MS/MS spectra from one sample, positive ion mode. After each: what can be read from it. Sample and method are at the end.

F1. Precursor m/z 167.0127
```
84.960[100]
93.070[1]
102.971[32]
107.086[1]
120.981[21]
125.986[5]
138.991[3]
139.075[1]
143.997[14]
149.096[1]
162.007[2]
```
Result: Likely inorganic or metal-containing ion. Retention 94 s.

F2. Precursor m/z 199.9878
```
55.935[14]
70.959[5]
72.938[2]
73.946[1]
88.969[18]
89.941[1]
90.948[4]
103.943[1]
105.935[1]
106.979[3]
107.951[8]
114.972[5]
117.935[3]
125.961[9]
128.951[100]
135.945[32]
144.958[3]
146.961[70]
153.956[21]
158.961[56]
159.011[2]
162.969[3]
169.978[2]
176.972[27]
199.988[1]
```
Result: Likely inorganic or metal-containing ion. Retention 93 s.

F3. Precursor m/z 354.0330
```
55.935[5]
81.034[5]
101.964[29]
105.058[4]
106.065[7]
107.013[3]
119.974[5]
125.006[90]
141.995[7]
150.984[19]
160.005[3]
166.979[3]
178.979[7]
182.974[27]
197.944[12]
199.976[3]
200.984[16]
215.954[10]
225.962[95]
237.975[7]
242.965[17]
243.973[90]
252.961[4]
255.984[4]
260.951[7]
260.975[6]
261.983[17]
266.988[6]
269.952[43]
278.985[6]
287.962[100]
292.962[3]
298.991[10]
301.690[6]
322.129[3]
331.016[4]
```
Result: Likely inorganic or metal-containing ion. Retention 93 s.

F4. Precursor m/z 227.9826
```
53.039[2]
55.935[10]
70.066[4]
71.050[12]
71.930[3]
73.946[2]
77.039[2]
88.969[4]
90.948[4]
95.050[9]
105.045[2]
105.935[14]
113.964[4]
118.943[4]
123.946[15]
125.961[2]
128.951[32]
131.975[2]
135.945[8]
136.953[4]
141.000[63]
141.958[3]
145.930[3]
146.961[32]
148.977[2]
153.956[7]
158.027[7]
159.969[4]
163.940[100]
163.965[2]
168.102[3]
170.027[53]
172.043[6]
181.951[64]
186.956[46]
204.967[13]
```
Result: Likely inorganic or metal-containing ion. Retention 92 s.

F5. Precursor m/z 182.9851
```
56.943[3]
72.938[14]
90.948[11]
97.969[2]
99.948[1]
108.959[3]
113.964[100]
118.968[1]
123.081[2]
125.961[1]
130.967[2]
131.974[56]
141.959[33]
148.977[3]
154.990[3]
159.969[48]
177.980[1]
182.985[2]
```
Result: Likely inorganic or metal-containing ion. Retention 95 s.

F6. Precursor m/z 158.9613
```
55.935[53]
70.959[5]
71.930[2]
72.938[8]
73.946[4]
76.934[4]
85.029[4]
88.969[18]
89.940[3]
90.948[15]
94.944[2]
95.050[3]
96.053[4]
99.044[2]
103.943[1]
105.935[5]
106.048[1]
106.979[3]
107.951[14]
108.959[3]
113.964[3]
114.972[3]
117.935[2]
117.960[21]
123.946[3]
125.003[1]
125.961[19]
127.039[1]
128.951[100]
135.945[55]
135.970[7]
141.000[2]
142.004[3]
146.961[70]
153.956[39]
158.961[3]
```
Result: Likely inorganic or metal-containing ion. Retention 94 s.

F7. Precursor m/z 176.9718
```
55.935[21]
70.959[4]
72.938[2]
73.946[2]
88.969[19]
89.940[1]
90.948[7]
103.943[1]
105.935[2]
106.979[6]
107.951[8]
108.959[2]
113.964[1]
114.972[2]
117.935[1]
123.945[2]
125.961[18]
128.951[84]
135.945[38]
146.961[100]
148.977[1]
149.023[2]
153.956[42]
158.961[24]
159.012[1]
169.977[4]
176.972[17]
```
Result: Likely inorganic or metal-containing ion. Retention 93 s.

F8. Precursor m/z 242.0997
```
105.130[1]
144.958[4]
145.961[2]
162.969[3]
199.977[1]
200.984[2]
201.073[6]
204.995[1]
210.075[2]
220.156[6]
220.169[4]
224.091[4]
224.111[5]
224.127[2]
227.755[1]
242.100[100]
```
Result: Best ion formula, uncertain: C9H17NNaO5+. This scan alone may not settle the call. Retention 92 s.

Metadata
Study organism: Synechococcus and Environmental
MS platform: Q-Exactive HF
Preparation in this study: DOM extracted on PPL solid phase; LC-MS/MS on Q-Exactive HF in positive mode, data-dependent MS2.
Method: Q-Exactive HF, positive mode, MS2
Title: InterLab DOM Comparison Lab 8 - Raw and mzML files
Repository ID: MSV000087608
